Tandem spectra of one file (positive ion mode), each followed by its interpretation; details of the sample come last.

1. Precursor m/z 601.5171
x=93.0694 y=42 "C7H9+"; x=95.0851 y=207 "C7H11+"; x=97.1007 y=67 "C7H13+"; x=107.0851 y=46 "C8H11+"; x=109.1008 y=145 "C8H13+";
x=121.1009 y=118 "C9H13+"; x=123.1165 y=96 "C9H15+"; x=133.1010 y=37 "C10H13+"; x=135.1166 y=101 "C10H15+"; x=137.1322 y=53 "C10H17+";
x=149.1322 y=60 "C11H17+"; x=151.1479 y=40 "C11H19+"; x=161.1322 y=35 "C12H17+"; x=163.1479 y=50 "C12H19+"; x=175.1478 y=35 "C13H19+";
x=245.2258 y=49 "C18H29+"; x=247.2413 y=38 "C18H31+"; x=263.2365 y=130 "C18H31O+"; x=265.2520 y=72 "C18H33O+"; x=527.4818 y=94 "C36H63O2+";
x=545.4924 y=145 "C36H65O3+"; x=601.5181 y=999 "C39H69O4+ precursor"
ID: Best ion formula, uncertain: C39H69O4+. tR 22.5 min.

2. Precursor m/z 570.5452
x=93.0694 y=33 "C7H9+"; x=95.0851 y=241 "C7H11+"; x=96.0915 y=27; x=97.1010 y=65 "C7H13+"; x=107.0852 y=33 "C8H11+";
x=109.1008 y=159 "C8H13+"; x=111.1169 y=40 "C8H15+"; x=121.1009 y=114 "C9H13+"; x=123.1166 y=81 "C9H15+"; x=125.1325 y=19 "C9H17+";
x=135.1166 y=120 "C10H15+"; x=137.1322 y=36 "C10H17+"; x=149.1322 y=57 "C11H17+"; x=151.1479 y=19 "C11H19+"; x=158.1918 y=20;
x=163.1479 y=19 "C12H19+"; x=172.2074 y=24; x=207.2104 y=24 "C15H27+"; x=225.2209 y=142 "C15H29O+"; x=254.2856 y=80;
x=272.2961 y=162; x=570.5466 y=999 "C35H72NO4+ precursor"
ID: Best ion formula, uncertain: C35H72NO4+. A better scan would help confirm this. tR 22.6 min.

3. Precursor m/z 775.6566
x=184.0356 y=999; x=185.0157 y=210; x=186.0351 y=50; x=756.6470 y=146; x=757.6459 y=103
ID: Tentatively the lipid PE-Cer 42:1;O2 (C44H89N2O6P, [M+H]+). What was isolated is the M+2 isotope of that ion. tR 22.6 min.

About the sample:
Source: Homo sapiens
Instrument: LTQ Velos ETD
Clinical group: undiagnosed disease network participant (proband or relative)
Material: blood plasma
Method: LC-MS/MS lipidomics positive mode
Study: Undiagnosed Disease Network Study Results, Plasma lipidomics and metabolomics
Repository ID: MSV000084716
